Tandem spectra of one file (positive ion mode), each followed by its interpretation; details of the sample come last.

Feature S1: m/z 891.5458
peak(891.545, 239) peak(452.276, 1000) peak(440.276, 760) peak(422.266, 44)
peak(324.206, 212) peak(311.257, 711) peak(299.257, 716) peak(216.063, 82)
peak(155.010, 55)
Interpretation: Best ion formula, uncertain: C41H76N7O14+. What was isolated is the M+1 isotope of that ion. Retention 721 s.

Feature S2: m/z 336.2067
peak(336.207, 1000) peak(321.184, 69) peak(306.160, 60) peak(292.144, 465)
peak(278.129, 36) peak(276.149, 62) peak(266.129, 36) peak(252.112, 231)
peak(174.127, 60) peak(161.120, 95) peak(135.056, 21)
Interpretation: Assigned ions: 306.160 C19H20N3O+, 292.144 C18H18N3O+, 276.149 C18H18N3+, 252.112 C15H14N3O+. Tentatively CCc1[nH]c(C=C2N=C(c3ccc[nH]3)C=C2OC)c2c1CCCC2C or a related isomer (C21H25N3O, [M+H]+). Likely class: Pyrroles. Retention 729 s.
Possible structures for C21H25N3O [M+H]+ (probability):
- 17% CCc1[nH]c(C=C2N=C(c3ccc[nH]3)C=C2OC)c2c1CCCC2C
- 12% CCC1CCCc2c(C)[nH]c(C=c3[nH]c(=C4C=CC=N4)cc3OC)c21 (in silico)
- 71% none of these

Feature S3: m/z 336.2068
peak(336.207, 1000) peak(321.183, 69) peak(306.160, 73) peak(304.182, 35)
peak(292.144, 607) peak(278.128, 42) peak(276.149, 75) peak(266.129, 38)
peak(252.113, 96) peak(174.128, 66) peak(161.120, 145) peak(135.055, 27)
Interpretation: Tentatively CCc1[nH]c(C=C2N=C(c3ccc[nH]3)C=C2OC)c2c1CCCC2C or a related isomer (C21H25N3O, [M+H]+). Likely class: Pyrroles. Retention 726 s.
Possible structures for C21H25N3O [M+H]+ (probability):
- 17% CCc1[nH]c(C=C2N=C(c3ccc[nH]3)C=C2OC)c2c1CCCC2C
- 12% CCC1CCCc2c(C)[nH]c(C=c3[nH]c(=C4C=CC=N4)cc3OC)c21 (in silico)
- 71% none of these

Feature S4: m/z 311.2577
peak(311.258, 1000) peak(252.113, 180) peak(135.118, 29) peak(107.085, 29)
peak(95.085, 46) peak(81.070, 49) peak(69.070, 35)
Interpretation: Peaks explained: 95.085 C7H11+, 81.070 C6H9+. Ion formula C19H35O3+; adduct and structure open. May be an in-source fragment. Retention 709 s.

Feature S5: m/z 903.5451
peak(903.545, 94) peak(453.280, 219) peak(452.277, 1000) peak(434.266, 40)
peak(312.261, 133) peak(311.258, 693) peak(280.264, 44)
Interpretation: Best ion formula, uncertain: C42H85N2O14P2+. Likely class: Glycerophospholipids. Retention 708 s.

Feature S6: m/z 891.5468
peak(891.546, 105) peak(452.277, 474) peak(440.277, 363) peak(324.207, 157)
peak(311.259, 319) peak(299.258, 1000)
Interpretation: Best ion formula, uncertain: C41H76N7O14+. What was isolated is the M+1 isotope of that ion. Retention 713 s.

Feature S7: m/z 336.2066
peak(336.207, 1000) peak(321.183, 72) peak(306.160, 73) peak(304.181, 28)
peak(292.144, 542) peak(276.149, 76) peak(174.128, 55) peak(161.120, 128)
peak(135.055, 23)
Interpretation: Tentatively CCc1[nH]c(C=C2N=C(c3ccc[nH]3)C=C2OC)c2c1CCCC2C or a related isomer (C21H25N3O, [M+H]+). Likely class: Pyrroles. Retention 710 s.
Possible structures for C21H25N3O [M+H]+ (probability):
- 17% CCc1[nH]c(C=C2N=C(c3ccc[nH]3)C=C2OC)c2c1CCCC2C
- 12% CCC1CCCc2c(C)[nH]c(C=c3[nH]c(=C4C=CC=N4)cc3OC)c21 (in silico)
- 71% none of these

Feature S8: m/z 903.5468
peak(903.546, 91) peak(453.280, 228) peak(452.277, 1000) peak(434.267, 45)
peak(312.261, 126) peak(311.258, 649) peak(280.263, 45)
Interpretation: Best ion formula, uncertain: C42H85N2O14P2+. Likely class: Glycerophospholipids. Retention 711 s.

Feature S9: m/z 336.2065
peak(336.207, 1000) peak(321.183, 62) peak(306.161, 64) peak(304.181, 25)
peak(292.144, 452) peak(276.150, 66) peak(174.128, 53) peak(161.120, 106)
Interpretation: Main product ions: 292.144 C18H18N3O+, 276.150 C18H18N3+. Tentatively CCc1[nH]c(C=C2N=C(c3ccc[nH]3)C=C2OC)c2c1CCCC2C or a related isomer (C21H25N3O, [M+H]+). Likely class: Pyrroles. Retention 712 s.
Possible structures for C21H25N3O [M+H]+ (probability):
- 17% CCc1[nH]c(C=C2N=C(c3ccc[nH]3)C=C2OC)c2c1CCCC2C
- 12% CCC1CCCc2c(C)[nH]c(C=c3[nH]c(=C4C=CC=N4)cc3OC)c21 (in silico)
- 71% none of these

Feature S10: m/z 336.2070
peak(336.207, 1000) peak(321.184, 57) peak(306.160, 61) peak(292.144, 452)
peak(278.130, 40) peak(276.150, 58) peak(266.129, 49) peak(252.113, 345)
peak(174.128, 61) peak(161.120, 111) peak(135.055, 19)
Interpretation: Tentatively CCc1[nH]c(C=C2N=C(c3ccc[nH]3)C=C2OC)c2c1CCCC2C or a related isomer (C21H25N3O, [M+H]+). Likely class: Pyrroles. Retention 730 s.
Possible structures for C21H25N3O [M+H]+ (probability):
- 17% CCc1[nH]c(C=C2N=C(c3ccc[nH]3)C=C2OC)c2c1CCCC2C
- 12% CCC1CCCc2c(C)[nH]c(C=c3[nH]c(=C4C=CC=N4)cc3OC)c21 (in silico)
- 71% none of these

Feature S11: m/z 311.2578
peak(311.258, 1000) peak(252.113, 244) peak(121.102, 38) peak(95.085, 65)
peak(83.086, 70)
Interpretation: Best ion formula, uncertain: C19H35O3+. May be an in-source fragment. Retention 708 s.

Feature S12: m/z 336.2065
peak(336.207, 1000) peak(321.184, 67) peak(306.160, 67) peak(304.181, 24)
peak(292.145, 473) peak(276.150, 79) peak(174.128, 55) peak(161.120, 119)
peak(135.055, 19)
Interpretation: Tentatively CCc1[nH]c(C=C2N=C(c3ccc[nH]3)C=C2OC)c2c1CCCC2C or a related isomer (C21H25N3O, [M+H]+). Likely class: Pyrroles. Retention 713 s.
Possible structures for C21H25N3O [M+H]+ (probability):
- 17% CCc1[nH]c(C=C2N=C(c3ccc[nH]3)C=C2OC)c2c1CCCC2C
- 12% CCC1CCCc2c(C)[nH]c(C=c3[nH]c(=C4C=CC=N4)cc3OC)c21 (in silico)
- 71% none of these

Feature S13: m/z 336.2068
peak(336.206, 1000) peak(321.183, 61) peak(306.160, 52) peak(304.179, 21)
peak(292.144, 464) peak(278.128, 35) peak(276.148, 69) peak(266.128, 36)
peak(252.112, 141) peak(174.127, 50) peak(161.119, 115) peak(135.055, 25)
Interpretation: Tentatively CCc1[nH]c(C=C2N=C(c3ccc[nH]3)C=C2OC)c2c1CCCC2C or a related isomer (C21H25N3O, [M+H]+). Likely class: Pyrroles. Retention 727 s.
Possible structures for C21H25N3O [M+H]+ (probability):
- 17% CCc1[nH]c(C=C2N=C(c3ccc[nH]3)C=C2OC)c2c1CCCC2C
- 12% CCC1CCCc2c(C)[nH]c(C=c3[nH]c(=C4C=CC=N4)cc3OC)c21 (in silico)
- 71% none of these

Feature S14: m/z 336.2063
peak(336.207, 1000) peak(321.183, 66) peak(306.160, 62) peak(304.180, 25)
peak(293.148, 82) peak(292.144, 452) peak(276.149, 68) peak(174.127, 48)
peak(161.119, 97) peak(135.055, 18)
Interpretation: Main product ions: 306.160 C19H20N3O+, 304.180 C20H22N3+, 292.144 C18H18N3O+, 276.149 C18H18N3+, 174.127 C12H16N+, 135.055 C7H7N2O+. Tentatively CCc1[nH]c(C=C2N=C(c3ccc[nH]3)C=C2OC)c2c1CCCC2C or a related isomer (C21H25N3O, [M+H]+). Likely class: Pyrroles. Retention 698 s.
Possible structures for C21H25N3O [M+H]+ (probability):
- 17% CCc1[nH]c(C=C2N=C(c3ccc[nH]3)C=C2OC)c2c1CCCC2C
- 12% CCC1CCCc2c(C)[nH]c(C=c3[nH]c(=C4C=CC=N4)cc3OC)c21 (in silico)
- 71% none of these

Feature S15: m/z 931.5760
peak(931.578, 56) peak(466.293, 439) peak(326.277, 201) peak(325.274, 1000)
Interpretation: Best ion formula, uncertain: C44H89N2O14P2+. Likely class: Glycerophospholipids. Retention 731 s.

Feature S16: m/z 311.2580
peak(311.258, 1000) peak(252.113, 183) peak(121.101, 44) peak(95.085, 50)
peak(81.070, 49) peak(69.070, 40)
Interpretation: Ion formula C19H35O3+; adduct and structure open. Retention 711 s.

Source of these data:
Organism: Pseudoalteromonas
Acquired on: impact II
Preparation in this study: Cultures on agar or in broth extracted with 2:2:1 MeOH:EtOAc:H2O, wet or lyophilized; LC-MS/MS on a Bruker impact II QTOF.
Medium: agar
Extract: Lyophilized
Strain: DL2-2.2
Title: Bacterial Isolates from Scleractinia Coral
